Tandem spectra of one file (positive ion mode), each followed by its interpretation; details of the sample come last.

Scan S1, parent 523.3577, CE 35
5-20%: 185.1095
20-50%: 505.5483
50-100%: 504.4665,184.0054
Best ion formula, uncertain: C26H53NO7P+. What was isolated is the M+1 isotope of that ion. RT = 90.9 min

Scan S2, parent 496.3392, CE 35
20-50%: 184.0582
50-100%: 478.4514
Best ion formula, uncertain: C24H51NO7P+. This scan alone may not settle the call. Much of the strong signal is not assigned to this ion. RT = 90.9 min

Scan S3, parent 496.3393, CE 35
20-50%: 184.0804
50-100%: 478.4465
Best ion formula, uncertain: C24H51NO7P+. This scan alone may not settle the call. Much of the strong signal is not assigned to this ion. RT = 90.9 min

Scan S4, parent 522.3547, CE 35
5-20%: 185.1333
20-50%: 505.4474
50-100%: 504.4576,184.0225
Best ion formula, uncertain: C26H53NO7P+. This scan alone may not settle the call. RT = 90.9 min

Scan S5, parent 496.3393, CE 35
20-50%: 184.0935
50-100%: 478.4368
Best ion formula, uncertain: C24H51NO7P+. This scan alone may not settle the call. Much of the strong signal is not assigned to this ion. RT = 90.9 min

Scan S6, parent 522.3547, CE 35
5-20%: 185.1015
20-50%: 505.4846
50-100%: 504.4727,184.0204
Best ion formula, uncertain: C26H53NO7P+. This scan alone may not settle the call. Much of the strong signal is not assigned to this ion. RT = 90.9 min

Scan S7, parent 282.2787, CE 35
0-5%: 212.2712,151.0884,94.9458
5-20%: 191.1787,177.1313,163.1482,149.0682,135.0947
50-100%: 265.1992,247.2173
Best ion formula, uncertain: C18H36NO+. Much of the strong signal is not assigned to this ion. RT = 90.9 min

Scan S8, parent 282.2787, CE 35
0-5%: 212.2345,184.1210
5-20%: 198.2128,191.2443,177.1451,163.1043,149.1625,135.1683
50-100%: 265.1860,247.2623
Best ion formula, uncertain: C18H36NO+. Much of the strong signal is not assigned to this ion. RT = 91.0 min

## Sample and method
Listed for the study as a whole: Petroselinum crispum, blank sample
Instrument: LTQ-FT (Thermo Fisher Scientific)
Run details: treatment: cultivation shelf grown, 34S labeled; tissue: root; cultivar: Paramount; organism: Petroselinum crispum
Dataset: LC-MS analysis of parsley
Repository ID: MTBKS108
